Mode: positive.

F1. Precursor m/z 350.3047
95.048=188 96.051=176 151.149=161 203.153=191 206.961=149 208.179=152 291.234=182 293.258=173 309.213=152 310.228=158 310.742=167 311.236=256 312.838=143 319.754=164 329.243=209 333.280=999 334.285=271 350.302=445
Tentative composition C22H40NO2+. Retention 12.3 min.

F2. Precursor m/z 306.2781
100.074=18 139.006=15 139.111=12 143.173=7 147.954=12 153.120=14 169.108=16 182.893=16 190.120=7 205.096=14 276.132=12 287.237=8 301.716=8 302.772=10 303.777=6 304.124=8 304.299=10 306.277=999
Tentative composition C18H37NNaO+. Another ion of the same compound would help confirm this. Retention 12.6 min.

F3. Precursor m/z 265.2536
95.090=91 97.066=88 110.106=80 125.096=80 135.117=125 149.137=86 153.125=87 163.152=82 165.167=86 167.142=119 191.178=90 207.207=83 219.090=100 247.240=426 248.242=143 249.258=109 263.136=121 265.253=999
Composition C18H33O+; not identified further. Retention 12.5 min.

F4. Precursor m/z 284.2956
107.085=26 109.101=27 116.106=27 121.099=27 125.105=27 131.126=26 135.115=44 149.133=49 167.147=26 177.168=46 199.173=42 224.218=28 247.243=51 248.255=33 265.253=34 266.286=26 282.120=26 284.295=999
Tentative composition C18H38NO+. Retention 12.5 min.

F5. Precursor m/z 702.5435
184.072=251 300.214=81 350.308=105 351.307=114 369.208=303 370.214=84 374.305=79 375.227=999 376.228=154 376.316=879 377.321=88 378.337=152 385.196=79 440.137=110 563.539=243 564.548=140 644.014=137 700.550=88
Tentative composition C39H77NO7P+. Retention 12.0 min.
Assigned peaks: 184.072: C5H15NO4P+; 300.214: C16H30NO4+; 350.308: C22H40NO2+; 351.307: C26H39+; 374.305: C24H40NO2+; 378.337: C24H44NO2+; 563.539: C37H71O3+ loss of C2H6NO4P

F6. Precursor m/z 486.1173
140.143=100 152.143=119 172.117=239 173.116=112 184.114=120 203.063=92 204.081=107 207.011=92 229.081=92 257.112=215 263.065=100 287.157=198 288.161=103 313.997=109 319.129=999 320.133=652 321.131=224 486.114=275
Fragments with one fitting formula: 140.143 C9H18N+. Retention 12.6 min.

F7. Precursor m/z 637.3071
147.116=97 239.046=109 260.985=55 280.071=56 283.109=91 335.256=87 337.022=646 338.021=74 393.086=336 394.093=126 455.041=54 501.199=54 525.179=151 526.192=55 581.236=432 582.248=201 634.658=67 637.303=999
Tentative composition C33H51O8P2+. Retention 12.2 min.
Assigned peaks: 147.116: C11H15+; 260.985: C12H7O3P2+; 335.256: C21H35O3+; 393.086: C15H23O8P2+; 525.179: C25H35O8P2+ loss of C8H16; 581.236: C29H43O8P2+ loss of C4H8; 637.303: C33H51O8P2+ (precursor)
Candidates for C33H50O8P2 [M+H]+, with the chance of each: CC(C)(C)c1ccc(OP2(=O)OCC3(CO2)COP(=O)(Oc2ccc(C(C)(C)C)cc2C(C)(C)C)OC3)c(C(C)(C)C)c1: 0.47; something else: 0.53

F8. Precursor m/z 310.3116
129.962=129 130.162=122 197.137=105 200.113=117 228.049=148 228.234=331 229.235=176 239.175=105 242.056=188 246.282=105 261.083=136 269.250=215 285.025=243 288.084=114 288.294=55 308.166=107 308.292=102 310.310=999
Tentative composition C20H40NO+. A better scan would help confirm this. Retention 12.4 min.

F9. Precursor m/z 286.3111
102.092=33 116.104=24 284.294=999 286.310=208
Composition C18H40NO+; not identified further. Retention 12.6 min.

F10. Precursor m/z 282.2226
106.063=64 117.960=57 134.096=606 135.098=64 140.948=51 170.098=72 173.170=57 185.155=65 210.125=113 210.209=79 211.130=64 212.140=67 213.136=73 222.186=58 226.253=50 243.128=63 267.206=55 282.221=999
[M+H]+ of C20H27N, probably DBDPA, CC(C)(C)c1ccc(Nc2ccc(C(C)(C)C)cc2)cc1. Likely class: Benzene and substituted derivatives. Retention 12.2 min.
Assigned peaks: 106.063: C7H8N+ loss of C13H20; 134.096: C9H12N+ loss of C11H16; 210.125: C15H16N+ loss of C5H12; 212.140: C15H18N+ loss of C5H10; 282.221: C20H28N+ (precursor)
Candidates for C20H27N [M+H]+, with the chance of each: DBDPA, CC(C)(C)c1ccc(Nc2ccc(C(C)(C)C)cc2)cc1: 0.72; N-phenyl-4-(2,4,4-trimethylpentan-2-yl)aniline, CC(C)(C)CC(C)(C)c1ccc(Nc2ccccc2)cc1: 0.04; something else: 0.24

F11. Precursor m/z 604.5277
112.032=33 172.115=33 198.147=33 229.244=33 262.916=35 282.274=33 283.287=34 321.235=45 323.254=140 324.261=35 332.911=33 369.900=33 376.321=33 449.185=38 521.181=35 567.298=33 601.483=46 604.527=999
Composition C36H71NNaO4+; not identified further. Another ion of the same compound would help confirm this. Retention 12.1 min.

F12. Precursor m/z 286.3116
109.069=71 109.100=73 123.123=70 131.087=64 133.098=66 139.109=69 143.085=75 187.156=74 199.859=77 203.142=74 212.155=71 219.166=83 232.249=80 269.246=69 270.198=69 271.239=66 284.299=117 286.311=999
Tentative composition C18H40NO+. A better scan would help confirm this. Retention 12.1 min.

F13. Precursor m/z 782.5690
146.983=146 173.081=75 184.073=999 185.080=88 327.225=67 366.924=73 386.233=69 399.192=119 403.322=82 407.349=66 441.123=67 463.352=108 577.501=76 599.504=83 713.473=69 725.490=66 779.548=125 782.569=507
Likely the lipid PC 36:4 (C44H80NO8P, [M+H]+). Retention 12.5 min.
Assigned peaks: 146.983: C4H4O4P+; 173.081: C8H13O4+; 184.073: C5H15NO4P+; 185.080: C9H13O4+; 403.322: C26H43O3+; 407.349: C26H47O3+; 463.352: C25H52O5P+; 599.504: C39H67O4+ loss of C5H14NO4P; 782.569: C44H81NO8P+ (precursor)

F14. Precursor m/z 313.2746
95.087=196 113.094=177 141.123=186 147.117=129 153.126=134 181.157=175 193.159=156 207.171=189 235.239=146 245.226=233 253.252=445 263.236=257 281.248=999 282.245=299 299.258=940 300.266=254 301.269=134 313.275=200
Likely formula C19H36O3 ([M+H]+, ion C19H37O3+). Likely class: Fatty Acyls. Retention 12.2 min.
Assigned peaks: 95.087: C7H11+; 113.094: C7H13O+; 147.117: C11H15+ loss of C8H22O3; 153.126: C10H17O+ loss of C9H20O2; 181.157: C12H21O+ loss of C7H16O2; 235.239: C17H31+ loss of C2H6O3; 245.226: C18H29+ loss of CH8O3; 253.252: C17H33O+ loss of C2H4O2; 263.236: C18H31O+ loss of CH6O2; 281.248: C18H33O2+ loss of CH4O; 299.258: C18H35O3+ loss of CH2; 313.275: C19H37O3+ (precursor)
Candidates for C19H36O3 [M+H]+, with the chance of each: Methyl 10-oxooctadecanoate, CCCCCCCCC(=O)CCCCCCCCC(=O)OC: 0.44; something else: 0.56

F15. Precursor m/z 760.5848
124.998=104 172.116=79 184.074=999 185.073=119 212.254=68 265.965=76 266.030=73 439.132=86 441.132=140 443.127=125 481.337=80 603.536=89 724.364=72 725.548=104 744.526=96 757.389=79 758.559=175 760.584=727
Likely the lipid PC 34:1 (C42H82NO8P, [M+H]+). Retention 12.7 min.
Assigned peaks: 124.998: C2H6O4P+; 603.536: C39H71O4+ loss of C3H12NO4P; 725.548: C42H78O7P+ loss of H2O + NH3; 760.584: C42H83NO8P+ (precursor)

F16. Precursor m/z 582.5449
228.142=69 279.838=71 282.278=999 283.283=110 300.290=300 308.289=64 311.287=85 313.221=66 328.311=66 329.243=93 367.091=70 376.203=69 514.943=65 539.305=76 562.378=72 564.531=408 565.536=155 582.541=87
Likely the lipid Cer 36:1;O3 (C36H71NO4, [M+H]+). Retention 12.1 min.
Assigned peaks: 282.278: C18H36NO+; 300.290: C18H38NO2+; 564.531: C36H70NO3+ loss of H2O; 582.541: C36H72NO4+ (precursor)

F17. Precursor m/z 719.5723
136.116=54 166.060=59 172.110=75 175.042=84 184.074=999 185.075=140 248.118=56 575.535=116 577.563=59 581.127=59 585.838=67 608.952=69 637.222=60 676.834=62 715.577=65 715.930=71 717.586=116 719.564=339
Tentatively the lipid SM 34:1;O3 (C39H79N2O7P, [M+H]+). Retention 12.4 min.
Assigned peaks: 172.110: C12H14N+; 719.564: C39H80N2O7P+ (precursor)

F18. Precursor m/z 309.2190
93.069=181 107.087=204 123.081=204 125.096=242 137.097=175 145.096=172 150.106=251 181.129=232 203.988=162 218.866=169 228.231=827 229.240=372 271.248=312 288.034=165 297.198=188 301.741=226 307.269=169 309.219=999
Composition C20H30NaO+; not identified further. Another ion of the same compound would help confirm this. Some main peaks are unassigned, so the spectrum may be mixed. Retention 12.4 min.

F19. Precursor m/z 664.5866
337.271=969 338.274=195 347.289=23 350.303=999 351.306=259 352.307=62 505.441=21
Tentatively the lipid Cer 39:0;O4 (C39H79NO5, [M+Na]+). Retention 11.9 min.

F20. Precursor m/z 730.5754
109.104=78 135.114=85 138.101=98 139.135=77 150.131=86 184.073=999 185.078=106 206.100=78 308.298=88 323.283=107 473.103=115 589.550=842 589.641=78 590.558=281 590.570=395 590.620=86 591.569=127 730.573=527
Tentative composition C41H81NO7P+. Likely class: Glycerophospholipids. Retention 12.4 min.
Assigned peaks: 589.550: C39H73O3+ loss of C2H8NO4P; 590.558: C35H77NO3P+ loss of C6H4O4; 590.620: C40H80NO+ loss of CHO6P; 591.569: C39H75O3+ loss of C2H6NO4P; 730.573: C41H81NO7P+ (precursor)

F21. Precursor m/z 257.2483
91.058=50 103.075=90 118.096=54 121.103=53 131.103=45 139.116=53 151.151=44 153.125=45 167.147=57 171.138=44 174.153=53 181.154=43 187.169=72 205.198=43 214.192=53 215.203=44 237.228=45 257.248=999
Composition C16H33O2+; not identified further. Retention 12.3 min.

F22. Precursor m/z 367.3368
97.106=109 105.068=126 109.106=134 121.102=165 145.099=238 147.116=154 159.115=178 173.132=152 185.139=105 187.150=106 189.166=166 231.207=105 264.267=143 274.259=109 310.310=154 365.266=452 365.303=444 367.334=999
Tentative composition C27H43+. A better scan would help confirm this. Retention 12.7 min.

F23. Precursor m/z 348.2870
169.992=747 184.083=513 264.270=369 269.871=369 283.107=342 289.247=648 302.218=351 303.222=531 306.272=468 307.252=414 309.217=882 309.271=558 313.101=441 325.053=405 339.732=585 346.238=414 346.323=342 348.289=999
Tentative composition C20H39NNaO2+. Another ion of the same compound would help confirm this. Some main peaks are unassigned, so the spectrum may be mixed. Retention 12.4 min.

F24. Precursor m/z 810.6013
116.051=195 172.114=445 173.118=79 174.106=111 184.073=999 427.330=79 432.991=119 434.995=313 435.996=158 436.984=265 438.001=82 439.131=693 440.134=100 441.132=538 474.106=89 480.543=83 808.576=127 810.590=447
Tentatively the lipid PC 38:4 (C46H84NO8P, [M+H]+). Retention 12.1 min.

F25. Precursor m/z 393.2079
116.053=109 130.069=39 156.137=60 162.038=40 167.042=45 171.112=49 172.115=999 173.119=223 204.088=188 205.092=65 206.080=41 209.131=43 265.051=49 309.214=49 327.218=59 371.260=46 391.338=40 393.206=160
Likely formula C18H36N2OS3 ([M+H]+, ion C18H37N2OS3+). Retention 12.6 min.
Assigned peaks: 116.053: C5H10NS+; 156.137: C9H18NO+; 172.115: C9H18NS+; 204.088: C9H18NS2+ loss of C9H19NOS; 209.131: C16H17+ loss of C2H20N2OS3; 265.051: C9H17N2OS3+ loss of C9H20; 393.206: C18H37N2OS3+ (precursor)
Candidates for C18H36N2OS3 [M+H]+, with the chance of each: CCCCN(CCCC)C(=O)SSC(=S)N(CCCC)CCCC (in silico): 0.19; something else: 0.81

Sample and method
Source given for the study: mixed oral bacterial isolates
MS platform: maXis
Preparation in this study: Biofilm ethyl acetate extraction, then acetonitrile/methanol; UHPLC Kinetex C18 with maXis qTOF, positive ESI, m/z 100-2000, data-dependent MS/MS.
Material: biofilm extract
Project: LCMS data from oral isolates during in vitro metabolism of sugar and lactate
Keywords: oral bacteria
